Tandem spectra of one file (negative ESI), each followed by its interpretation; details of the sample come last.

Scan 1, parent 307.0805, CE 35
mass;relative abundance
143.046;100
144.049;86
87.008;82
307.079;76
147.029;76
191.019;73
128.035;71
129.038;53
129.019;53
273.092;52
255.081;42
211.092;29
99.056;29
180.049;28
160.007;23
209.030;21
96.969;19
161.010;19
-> Precursor loses H2S to 273.092. Candidate ion formulas, none certain: C11H19N2O4S2- (89% of fragment height). Retention 77 s.

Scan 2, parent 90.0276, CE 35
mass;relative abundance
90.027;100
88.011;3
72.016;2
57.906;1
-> Best ion formula, uncertain: C3H5O3-. What was isolated is the M+1 isotope of that ion. Retention 77 s.

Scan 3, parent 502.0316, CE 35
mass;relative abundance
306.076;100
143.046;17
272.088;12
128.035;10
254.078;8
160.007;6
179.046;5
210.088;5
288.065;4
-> Not annotated. Retention 77 s.

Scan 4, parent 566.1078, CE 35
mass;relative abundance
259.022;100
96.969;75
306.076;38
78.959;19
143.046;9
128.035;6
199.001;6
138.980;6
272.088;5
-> No annotation. Retention 77 s.

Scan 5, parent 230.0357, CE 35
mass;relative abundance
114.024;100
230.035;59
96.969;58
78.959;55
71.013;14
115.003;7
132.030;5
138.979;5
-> Candidate ion formulas, none certain: C5H14NO5P2- (87% of fragment height); C6H14ClNO4P- (87% of fragment height). Retention 78 s.

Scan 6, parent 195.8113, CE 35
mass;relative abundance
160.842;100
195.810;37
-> Likely inorganic or metal-containing ion. Confidence 0.80. Retention 78 s.

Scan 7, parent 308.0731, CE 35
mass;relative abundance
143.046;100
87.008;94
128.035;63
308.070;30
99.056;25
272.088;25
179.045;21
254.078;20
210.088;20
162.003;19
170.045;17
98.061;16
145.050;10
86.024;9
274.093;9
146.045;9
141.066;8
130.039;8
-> Candidate ion formulas, none certain: C9H14N3O9- (73% of fragment height). If right, neutral C9H15N3O9, [M-H]-. Assuming C9H14N3O9-: main product ions: 179.045 C8H7N2O3-, 170.045 C7H8NO4-, 146.045 C5H8NO4-, 143.046 C5H7N2O3-, 141.066 C6H9N2O2-, 128.035 C5H6NO3-, 99.056 C4H7N2O-, 98.061 C5H8NO-, 87.008 C3H3O3-, 86.024 C3H4NO2-. Retention 79 s.

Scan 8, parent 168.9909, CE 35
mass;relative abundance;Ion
96.969;100;H2O4P- loss of C3H4O2
78.959;100;O3P- loss of C3H6O3
-> [M-H]- of C3H7O6P; best candidate, uncertain: Glyceraldehyde 3-phosphate, O=CC(O)COP(=O)(O)O. Confidence 0.61. Retention 81 s.
Possible structures for C3H7O6P [M-H]- (probability): 61% Glyceraldehyde 3-phosphate, O=CC(O)COP(=O)(O)O; 39% something else

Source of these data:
Organism: Homo sapiens
Acquired on: Thermo Fusion Tribrid Orbitrap
This injection: treatment: none (non-IBD control); clinical group: non-IBD control; material: colon biopsy; factor: Control; sample source: Biopsy
Project: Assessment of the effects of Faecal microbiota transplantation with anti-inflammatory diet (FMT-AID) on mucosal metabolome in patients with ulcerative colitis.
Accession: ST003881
